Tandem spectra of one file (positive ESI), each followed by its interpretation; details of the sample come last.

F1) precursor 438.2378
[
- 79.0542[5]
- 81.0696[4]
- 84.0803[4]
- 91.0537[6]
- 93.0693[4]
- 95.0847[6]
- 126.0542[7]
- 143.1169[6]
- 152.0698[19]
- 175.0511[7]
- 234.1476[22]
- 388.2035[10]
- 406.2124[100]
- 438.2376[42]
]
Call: Neutral losses: CH4O to 406.2124. Fragments with one fitting formula: 152.0698 C8H10NO2+, 143.1169 C7H15N2O+, 126.0542 C6H8NO2+, 95.0847 C7H11+, 91.0537 C7H7+. No formula scored well. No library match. It comes off at 5.4 min.

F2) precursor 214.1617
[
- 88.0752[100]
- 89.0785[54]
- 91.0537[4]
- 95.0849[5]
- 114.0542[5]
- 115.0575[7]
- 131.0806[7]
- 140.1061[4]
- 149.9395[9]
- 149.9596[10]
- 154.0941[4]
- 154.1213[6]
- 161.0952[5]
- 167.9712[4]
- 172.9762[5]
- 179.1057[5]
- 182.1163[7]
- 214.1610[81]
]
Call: C11H21N2O2+; most likely C11H20N2O2 as [M+H]+. No structure assigned. What was isolated is the M+1 isotope of that ion. It comes off at 5.2 min.

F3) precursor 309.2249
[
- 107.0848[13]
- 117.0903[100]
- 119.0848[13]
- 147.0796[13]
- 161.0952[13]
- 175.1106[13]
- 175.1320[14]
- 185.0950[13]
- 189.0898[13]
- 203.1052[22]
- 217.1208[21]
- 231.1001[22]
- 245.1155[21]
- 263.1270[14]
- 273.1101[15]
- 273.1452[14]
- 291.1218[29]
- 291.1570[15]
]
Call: C15H33O6+; most likely C15H32O6 as [M+H]+. No structure assigned. It comes off at 5.3 min.

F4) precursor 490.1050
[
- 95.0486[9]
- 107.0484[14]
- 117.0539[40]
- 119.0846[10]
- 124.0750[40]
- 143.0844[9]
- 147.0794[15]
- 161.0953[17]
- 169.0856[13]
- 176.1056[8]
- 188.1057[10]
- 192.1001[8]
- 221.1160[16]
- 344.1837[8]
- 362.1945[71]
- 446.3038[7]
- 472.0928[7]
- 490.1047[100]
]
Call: Fragments with one fitting formula: 143.0844 C11H11+, 124.0750 C7H10NO+, 119.0846 C9H11+, 117.0539 C5H9O3+, 107.0484 C7H7O+, 95.0486 C6H7O+. No formula scored well. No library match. It comes off at 5.2 min.

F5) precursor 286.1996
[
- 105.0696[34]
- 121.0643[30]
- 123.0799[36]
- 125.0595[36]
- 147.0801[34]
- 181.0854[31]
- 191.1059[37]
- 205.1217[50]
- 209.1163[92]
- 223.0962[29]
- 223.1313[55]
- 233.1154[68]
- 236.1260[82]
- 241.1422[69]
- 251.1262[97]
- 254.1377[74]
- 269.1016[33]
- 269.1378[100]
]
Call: Tentative composition C15H28NO4+. It comes off at 5.2 min.
Assigned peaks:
- 105.0696 C8H9+
- 121.0643 C8H9O+
- 123.0799 C8H11O+
- 125.0595 C7H9O2+
- 147.0801 C10H11O+
- 191.1059 C12H15O2+ loss of C3H13NO2
- 205.1217 C13H17O2+ loss of C2H11NO2
- 209.1163 C12H17O3+ loss of C3H11NO
- 223.1313 C13H19O3+ loss of C2H9NO
- 241.1422 C13H21O4+ loss of C2H7N

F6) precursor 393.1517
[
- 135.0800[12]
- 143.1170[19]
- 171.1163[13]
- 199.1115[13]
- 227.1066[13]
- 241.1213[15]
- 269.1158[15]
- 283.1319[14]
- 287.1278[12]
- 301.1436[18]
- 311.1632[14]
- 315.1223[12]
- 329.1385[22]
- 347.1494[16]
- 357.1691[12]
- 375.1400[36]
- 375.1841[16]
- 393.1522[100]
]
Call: Tentative composition C20H25O8+. It comes off at 5.4 min.

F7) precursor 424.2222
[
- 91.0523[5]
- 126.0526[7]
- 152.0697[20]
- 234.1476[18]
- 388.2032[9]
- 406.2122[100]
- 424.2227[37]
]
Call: C23H35ClNO4+; most likely C23H34ClNO4 as [M+H]+. No structure assigned. It comes off at 5.3 min.
Assigned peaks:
- 152.0697 C8H10NO2+
- 234.1476 C14H20NO2+
- 406.2122 C23H33ClNO3+ loss of H2O
- 424.2227 C23H35ClNO4+ (precursor)

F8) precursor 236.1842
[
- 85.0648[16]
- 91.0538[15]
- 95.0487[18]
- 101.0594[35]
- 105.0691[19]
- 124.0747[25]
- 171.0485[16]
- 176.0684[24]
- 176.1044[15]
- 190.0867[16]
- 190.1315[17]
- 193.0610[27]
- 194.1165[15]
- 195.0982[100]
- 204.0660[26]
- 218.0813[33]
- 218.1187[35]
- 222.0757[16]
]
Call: No formula scored well. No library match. It comes off at 5.2 min.

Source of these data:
Source given for the study: environmental samples
Acquired on: Q Exactive
Sample: material: seawater dissolved organic matter; extract: PPL solid-phase extraction; setting: BEAST 2018 mesocosm experiment; bloom: 3
Project: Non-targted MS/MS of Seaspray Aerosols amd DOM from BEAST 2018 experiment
